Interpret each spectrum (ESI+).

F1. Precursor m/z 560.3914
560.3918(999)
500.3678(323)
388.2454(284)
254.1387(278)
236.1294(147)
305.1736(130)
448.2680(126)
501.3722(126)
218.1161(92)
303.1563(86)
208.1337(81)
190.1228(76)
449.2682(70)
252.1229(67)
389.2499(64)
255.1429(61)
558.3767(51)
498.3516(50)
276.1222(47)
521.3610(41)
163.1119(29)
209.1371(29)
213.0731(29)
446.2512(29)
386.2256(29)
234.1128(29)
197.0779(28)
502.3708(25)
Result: Likely formula C31H55NO6 ([M+Na]+, ion C31H55NNaO6+). Observed at 8.3 min.
Fragment ions: 163.1119 C11H15O+; 190.1228 C12H16NO+; 197.0779 C8H14NaO4+; 208.1337 C12H18NO2+; 213.0731 C8H14NaO5+; 218.1161 C11H17NNaO2+; 234.1128 C13H16NO3+; 252.1229 C13H18NO4+; 254.1387 C13H20NO4+; 276.1222 C15H18NO4+; 303.1563 C16H24NaO4+; 388.2454 C21H35NNaO4+; 446.2512 C23H37NNaO6+; 448.2680 C23H39NNaO6+; 560.3918 C31H55NNaO6+ precursor

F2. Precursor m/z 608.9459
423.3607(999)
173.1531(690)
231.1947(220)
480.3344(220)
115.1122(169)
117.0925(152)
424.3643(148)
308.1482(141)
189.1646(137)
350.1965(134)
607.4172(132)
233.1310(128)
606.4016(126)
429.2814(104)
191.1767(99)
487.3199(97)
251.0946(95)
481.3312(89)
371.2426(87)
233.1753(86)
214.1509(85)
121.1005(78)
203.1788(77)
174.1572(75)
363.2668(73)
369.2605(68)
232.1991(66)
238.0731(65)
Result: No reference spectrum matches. No formula scored well. Low-mass fragments fit 121.1005 C9H13+, 115.1122 C7H15O+. Observed at 8.8 min.

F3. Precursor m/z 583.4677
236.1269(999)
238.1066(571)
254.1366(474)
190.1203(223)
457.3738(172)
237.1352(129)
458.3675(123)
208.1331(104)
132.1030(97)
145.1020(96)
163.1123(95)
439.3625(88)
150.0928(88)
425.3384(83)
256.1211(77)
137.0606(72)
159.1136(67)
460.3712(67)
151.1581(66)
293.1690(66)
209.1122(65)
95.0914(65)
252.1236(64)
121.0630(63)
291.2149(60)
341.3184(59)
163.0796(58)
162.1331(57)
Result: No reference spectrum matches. No formula scored well. Low-mass fragments fit 163.1123 C11H15O+, 145.1020 C11H13+. Observed at 8.4 min.

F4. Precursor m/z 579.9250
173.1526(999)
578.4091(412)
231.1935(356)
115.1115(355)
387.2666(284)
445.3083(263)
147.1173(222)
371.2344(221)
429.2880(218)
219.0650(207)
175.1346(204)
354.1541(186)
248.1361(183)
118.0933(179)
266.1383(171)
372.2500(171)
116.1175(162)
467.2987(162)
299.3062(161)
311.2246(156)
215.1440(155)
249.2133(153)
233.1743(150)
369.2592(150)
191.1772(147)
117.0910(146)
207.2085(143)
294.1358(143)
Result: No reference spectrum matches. No formula scored well. Low-mass fragments fit 147.1173 C11H15+, 117.0910 C6H13O2+. Observed at 8.6 min.

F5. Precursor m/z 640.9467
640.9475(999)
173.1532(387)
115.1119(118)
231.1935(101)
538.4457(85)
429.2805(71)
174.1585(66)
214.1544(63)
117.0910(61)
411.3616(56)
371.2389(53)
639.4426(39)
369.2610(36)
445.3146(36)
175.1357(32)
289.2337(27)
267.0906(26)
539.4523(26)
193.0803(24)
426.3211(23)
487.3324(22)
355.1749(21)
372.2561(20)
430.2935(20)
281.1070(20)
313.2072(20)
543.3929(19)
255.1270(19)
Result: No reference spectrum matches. No formula scored well. Low-mass fragments fit 117.0910 C6H13O2+, 115.1119 C7H15O+. Observed at 9.0 min.

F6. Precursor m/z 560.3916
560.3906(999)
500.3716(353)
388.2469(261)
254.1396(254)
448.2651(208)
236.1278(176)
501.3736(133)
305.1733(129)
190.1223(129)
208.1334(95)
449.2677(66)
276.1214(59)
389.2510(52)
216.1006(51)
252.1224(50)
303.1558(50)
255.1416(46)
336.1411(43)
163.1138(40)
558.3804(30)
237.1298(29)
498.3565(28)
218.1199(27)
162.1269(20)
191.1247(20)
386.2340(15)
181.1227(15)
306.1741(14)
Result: Likely formula C31H55NO6 ([M+Na]+, ion C31H55NNaO6+). Observed at 8.3 min.
Fragment ions: 162.1269 C11H16N+; 181.1227 C11H17O2+; 190.1223 C12H16NO+; 208.1334 C12H18NO2+; 236.1278 C13H18NO3+; 252.1224 C13H18NO4+; 254.1396 C13H20NO4+; 276.1214 C13H19NNaO4+; 303.1558 C16H24NaO4+; 336.1411 C15H23NNaO6+; 388.2469 C21H35NNaO4+; 448.2651 C23H39NNaO6+; 500.3716 C29H51NNaO4+ (loss of C2H4O2); 560.3906 C31H55NNaO6+ precursor

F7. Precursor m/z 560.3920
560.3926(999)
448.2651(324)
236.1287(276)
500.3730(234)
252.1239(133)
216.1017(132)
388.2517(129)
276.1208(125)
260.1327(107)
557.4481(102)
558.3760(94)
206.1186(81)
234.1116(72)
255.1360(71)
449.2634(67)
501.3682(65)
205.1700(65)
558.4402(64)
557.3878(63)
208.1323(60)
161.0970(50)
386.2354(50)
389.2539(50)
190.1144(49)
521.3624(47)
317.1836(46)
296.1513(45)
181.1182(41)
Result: Likely formula C31H55NO6 ([M+Na]+, ion C31H55NNaO6+). This scan alone may not settle the call. Observed at 8.4 min.
Fragment ions: 161.0970 C11H13O+; 208.1323 C12H18NO2+; 216.1017 C13H14NO2+; 234.1116 C13H16NO3+; 236.1287 C13H18NO3+; 252.1239 C13H18NO4+; 255.1360 C15H20NaO2+; 276.1208 C13H19NNaO4+; 448.2651 C23H39NNaO6+; 560.3926 C31H55NNaO6+ precursor

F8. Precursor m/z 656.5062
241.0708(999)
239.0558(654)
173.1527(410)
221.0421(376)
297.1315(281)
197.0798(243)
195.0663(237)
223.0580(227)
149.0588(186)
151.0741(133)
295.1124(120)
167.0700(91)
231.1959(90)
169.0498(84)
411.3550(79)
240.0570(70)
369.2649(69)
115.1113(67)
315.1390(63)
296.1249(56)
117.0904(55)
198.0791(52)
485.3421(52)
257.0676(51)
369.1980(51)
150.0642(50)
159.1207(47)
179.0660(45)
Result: Ion formula probably C37H70NO8+. Observed at 9.1 min.
Fragment ions: 115.1113 C7H15O+; 117.0904 C6H13O2+; 149.0588 C9H9O2+; 167.0700 C9H11O3+; 169.0498 C8H9O4+; 173.1527 C10H21O2+; 197.0798 C10H13O4+; 231.1959 C13H27O3+; 239.0558 C11H11O6+; 241.0708 C11H13O6+; 369.2649 C21H37O5+

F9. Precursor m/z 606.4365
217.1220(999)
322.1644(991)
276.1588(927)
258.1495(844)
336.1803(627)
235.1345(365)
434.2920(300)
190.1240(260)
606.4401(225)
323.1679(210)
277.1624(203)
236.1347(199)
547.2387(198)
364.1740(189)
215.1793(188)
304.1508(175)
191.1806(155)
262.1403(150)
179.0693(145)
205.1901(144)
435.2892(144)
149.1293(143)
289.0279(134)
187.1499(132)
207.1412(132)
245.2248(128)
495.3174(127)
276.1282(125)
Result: Ion formula probably C35H60NO7+. This scan alone may not settle the call. Observed at 8.6 min.
Fragment ions: 179.0693 C10H11O3+; 215.1793 C16H23+; 217.1220 C14H17O2+; 235.1345 C17H17N+•; 258.1495 C16H20NO2+; 276.1588 C16H22NO3+; 322.1644 C17H24NO5+; 336.1803 C18H26NO5+; 364.1740 C19H26NO6+; 434.2920 C25H40NO5+; 495.3174 C27H45NO7+•; 606.4401 C35H60NO7+ precursor

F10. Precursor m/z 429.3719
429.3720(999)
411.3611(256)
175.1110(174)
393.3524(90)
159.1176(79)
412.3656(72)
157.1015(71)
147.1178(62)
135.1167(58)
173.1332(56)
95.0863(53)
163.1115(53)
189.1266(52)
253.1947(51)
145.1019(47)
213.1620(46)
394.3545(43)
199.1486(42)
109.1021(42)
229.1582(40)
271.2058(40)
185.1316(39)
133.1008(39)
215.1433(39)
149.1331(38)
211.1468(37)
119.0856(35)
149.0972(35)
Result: Tentatively CCC(CCC(C)C1CCC2C3C(=O)C=C4CC(O)CCC4(C)C3CCC12C)C(C)C or a related isomer (C29H48O2, [M+H]+). Likely class: Steroids and steroid derivatives. Observed at 8.6 min.
Ranked candidates for C29H48O2 [M+H]+: CCC(CCC(C)C1CCC2C3C(=O)C=C4CC(O)CCC4(C)C3CCC12C)C(C)C: 24%; 6alpha-hydroxystigmast-4-en-3-one, CCC(CCC(C)C1CCC2C3CC(O)C4=CC(=O)CCC4(C)C3CCC12C)C(C)C: 10%; CCC(CCC(C)C1CCC2C3C(C=O)=C4CC(O)CCC4(C)C3CCC12C)C(C)C: 5%; other: 61%
Fragment ions: 95.0863 C7H11+; 109.1021 C8H13+; 119.0856 C9H11+; 133.1008 C10H13+; 135.1167 C10H15+; 145.1019 C11H13+; 149.1331 C11H17+; 157.1015 C12H13+; 159.1176 C12H15+; 163.1115 C11H15O+; 173.1332 C13H17+; 175.1110 C12H15O+; 185.1316 C14H17+; 189.1266 C13H17O+; 199.1486 C15H19+; 215.1433 C15H19O+; 229.1582 C16H21O+; 271.2058 C19H27O+; 393.3524 C29H45+ (loss of 2 H2O); 411.3611 C29H47O+ (loss of H2O); 429.3720 C29H49O2+ precursor

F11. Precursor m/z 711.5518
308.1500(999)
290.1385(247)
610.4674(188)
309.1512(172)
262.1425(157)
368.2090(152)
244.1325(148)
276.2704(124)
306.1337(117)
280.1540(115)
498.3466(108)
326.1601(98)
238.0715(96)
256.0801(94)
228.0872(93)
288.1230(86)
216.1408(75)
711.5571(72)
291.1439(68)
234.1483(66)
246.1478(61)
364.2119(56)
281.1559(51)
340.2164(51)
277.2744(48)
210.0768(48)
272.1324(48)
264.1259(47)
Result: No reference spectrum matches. Formula candidates: C40H75N2O8+ (score 0.31, explains 87%). Observed at 8.8 min.

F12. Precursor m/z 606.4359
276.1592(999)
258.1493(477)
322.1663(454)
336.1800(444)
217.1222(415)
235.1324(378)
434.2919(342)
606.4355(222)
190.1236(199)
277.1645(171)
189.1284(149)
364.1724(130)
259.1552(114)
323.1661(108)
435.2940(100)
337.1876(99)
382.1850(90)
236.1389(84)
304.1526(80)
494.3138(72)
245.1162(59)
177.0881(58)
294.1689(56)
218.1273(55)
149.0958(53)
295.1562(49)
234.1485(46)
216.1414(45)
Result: Ion formula probably C35H60NO7+. This scan alone may not settle the call. Observed at 8.5 min.
Fragment ions: 149.0958 C10H13O+; 190.1236 C12H16NO+; 217.1222 C14H17O2+; 234.1485 C14H20NO2+; 235.1324 C14H19O3+; 245.1162 C15H17O3+; 258.1493 C16H20NO2+; 276.1592 C16H22NO3+; 294.1689 C16H24NO4+; 304.1526 C17H22NO4+; 322.1663 C17H24NO5+; 336.1800 C18H26NO5+; 382.1850 C19H28NO7+; 434.2919 C25H40NO5+; 606.4355 C35H60NO7+ precursor

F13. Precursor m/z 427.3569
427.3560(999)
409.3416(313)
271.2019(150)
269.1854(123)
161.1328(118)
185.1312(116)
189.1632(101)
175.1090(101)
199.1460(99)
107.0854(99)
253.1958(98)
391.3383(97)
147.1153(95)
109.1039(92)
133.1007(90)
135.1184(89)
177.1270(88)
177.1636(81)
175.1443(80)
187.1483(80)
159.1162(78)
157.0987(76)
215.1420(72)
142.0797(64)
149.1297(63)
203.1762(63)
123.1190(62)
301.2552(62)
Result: Composition C29H47O2+; not identified further. Observed at 8.5 min.

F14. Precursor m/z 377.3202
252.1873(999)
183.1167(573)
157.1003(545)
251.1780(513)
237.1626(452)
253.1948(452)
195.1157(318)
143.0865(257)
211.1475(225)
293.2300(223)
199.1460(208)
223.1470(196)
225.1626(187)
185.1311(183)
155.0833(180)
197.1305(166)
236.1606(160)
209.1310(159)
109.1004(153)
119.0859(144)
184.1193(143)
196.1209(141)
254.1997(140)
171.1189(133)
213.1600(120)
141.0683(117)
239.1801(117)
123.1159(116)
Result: Ion formula probably C28H41+. Observed at 8.9 min.
Ranked candidates: CC(C)C(C)C=CC(C)C1CC=C2C3=C(CCC21C)C1(C)CCC(O)CC1=CC3 as [M+H-H2O]+: 8%; CC(C)C(C)C=CC(C)C1CCC2C3=CC=C4C=CCCC4(C)C3=CCC21C as [M+H]+: 7%; other: 85%
Fragment ions: 109.1004 C8H13+; 119.0859 C9H11+; 123.1159 C9H15+; 157.1003 C12H13+; 183.1167 C14H15+; 211.1475 C16H19+; 223.1470 C17H19+; 225.1626 C17H21+; 237.1626 C18H21+; 239.1801 C18H23+; 251.1780 C19H23+; 252.1873 C19H24+•; 253.1948 C19H25+

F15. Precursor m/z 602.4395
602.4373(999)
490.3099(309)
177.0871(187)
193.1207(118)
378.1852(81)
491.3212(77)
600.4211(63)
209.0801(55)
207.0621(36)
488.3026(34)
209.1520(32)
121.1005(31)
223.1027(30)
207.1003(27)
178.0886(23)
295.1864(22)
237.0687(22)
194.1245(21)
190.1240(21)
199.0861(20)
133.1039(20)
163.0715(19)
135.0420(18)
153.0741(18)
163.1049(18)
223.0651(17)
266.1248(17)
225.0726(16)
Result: Ion formula probably C34H61NNaO6+. This scan alone may not settle the call. Observed at 8.8 min.

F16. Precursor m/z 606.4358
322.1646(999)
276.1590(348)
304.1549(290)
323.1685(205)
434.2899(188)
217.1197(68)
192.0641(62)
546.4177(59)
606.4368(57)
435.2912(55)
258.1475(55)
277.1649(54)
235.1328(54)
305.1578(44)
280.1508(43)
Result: Ion formula probably C35H60NO7+. This scan alone may not settle the call. Observed at 8.6 min.
Fragment ions: 235.1328 C14H19O3+; 258.1475 C16H20NO2+; 276.1590 C16H22NO3+; 304.1549 C17H22NO4+; 322.1646 C17H24NO5+; 434.2899 C25H40NO5+; 546.4177 C33H56NO5+ (loss of C2H4O2); 606.4368 C35H60NO7+ precursor

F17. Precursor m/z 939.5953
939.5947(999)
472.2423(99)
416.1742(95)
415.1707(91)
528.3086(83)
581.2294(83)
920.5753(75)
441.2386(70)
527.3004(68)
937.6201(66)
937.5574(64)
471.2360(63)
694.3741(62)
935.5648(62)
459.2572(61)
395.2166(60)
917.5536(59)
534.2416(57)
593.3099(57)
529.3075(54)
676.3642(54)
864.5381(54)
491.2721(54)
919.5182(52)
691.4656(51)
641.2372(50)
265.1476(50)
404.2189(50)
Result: [M+Na]+ of C56H84O10; best candidate, uncertain: CC(C)(C)c1cc(CCC(=O)OCC(CO)(COC(=O)CCc2cc(C(C)(C)C)c(O)c(C(C)(C)C)c2)COC(=O)CCc2cc(C(C)(C)C)c(O)c(C(C)(C)C)c2)cc(C(C)(C)C)c1O. This ion alone may not settle the call. Observed at 8.7 min.
Fragment ions: 441.2386 C28H34NaO3+; 472.2423 C25H37NaO7+•; 528.3086 C31H44O7+•; 529.3075 C36H42NaO2+; 534.2416 C26H39NaO10+•; 694.3741 C40H54O10+•; 939.5947 C56H84NaO10+ precursor

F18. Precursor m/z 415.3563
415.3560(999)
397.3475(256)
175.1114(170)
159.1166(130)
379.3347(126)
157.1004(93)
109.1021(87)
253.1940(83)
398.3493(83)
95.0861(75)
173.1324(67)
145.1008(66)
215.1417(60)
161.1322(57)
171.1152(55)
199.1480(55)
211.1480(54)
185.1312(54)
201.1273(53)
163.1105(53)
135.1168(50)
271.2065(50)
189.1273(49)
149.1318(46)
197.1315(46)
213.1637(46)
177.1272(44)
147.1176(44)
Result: Likely formula C28H46O2 ([M+H]+, ion C28H47O2+). Likely class: Steroids and steroid derivatives. Observed at 8.4 min.
Ranked candidates for C28H46O2 [M+H]+: CC(C)C(C)CCC(C)C1CCC2C3C(C=O)=C4CC(O)CCC4(C)C3CCC12C: 17%; 7-Ketocampesterol, CC(C)C(C)CCC(C)C1CCC2C3C(=O)C=C4CC(O)CCC4(C)C3CCC12C: 12%; CCC(CCCC1CCC2C3C(=O)C=C4CC(O)CCC4(C)C3CCC12C)C(C)C: 3%; other: 68%
Fragment ions: 95.0861 C7H11+; 135.1168 C10H15+; 145.1008 C11H13+; 147.1176 C11H15+; 149.1318 C11H17+; 157.1004 C12H13+; 159.1166 C12H15+; 161.1322 C12H17+; 173.1324 C13H17+; 175.1114 C12H15O+; 177.1272 C12H17O+; 189.1273 C13H17O+; 197.1315 C15H17+; 199.1480 C15H19+; 201.1273 C14H17O+; 211.1480 C16H19+; 213.1637 C16H21+; 271.2065 C19H27O+; 379.3347 C28H43+ (loss of 2 H2O); 397.3475 C28H45O+ (loss of H2O); 415.3560 C28H47O2+ precursor

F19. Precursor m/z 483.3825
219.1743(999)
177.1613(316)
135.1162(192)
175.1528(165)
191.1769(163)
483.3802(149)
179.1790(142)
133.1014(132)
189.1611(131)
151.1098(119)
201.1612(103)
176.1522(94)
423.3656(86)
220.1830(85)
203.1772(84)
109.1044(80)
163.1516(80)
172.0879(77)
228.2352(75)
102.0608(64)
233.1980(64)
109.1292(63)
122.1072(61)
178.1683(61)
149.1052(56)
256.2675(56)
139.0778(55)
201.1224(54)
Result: Ion formula probably C32H51O3+. Observed at 8.6 min.
Fragment ions: 133.1014 C10H13+; 135.1162 C10H15+; 179.1790 C13H23+; 219.1743 C15H23O+; 483.3802 C32H51O3+ precursor

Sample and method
Organism or sample type: Atta texana
Acquired on: maXis
Method: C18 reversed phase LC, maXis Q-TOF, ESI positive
Setting: fungus garden layer B
Material: fungus garden
Extract: dichloromethane-methanol (2:1)
Dataset: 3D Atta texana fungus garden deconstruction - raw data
Tags: Atta texana, Fungus-growing Atta texana
Accession: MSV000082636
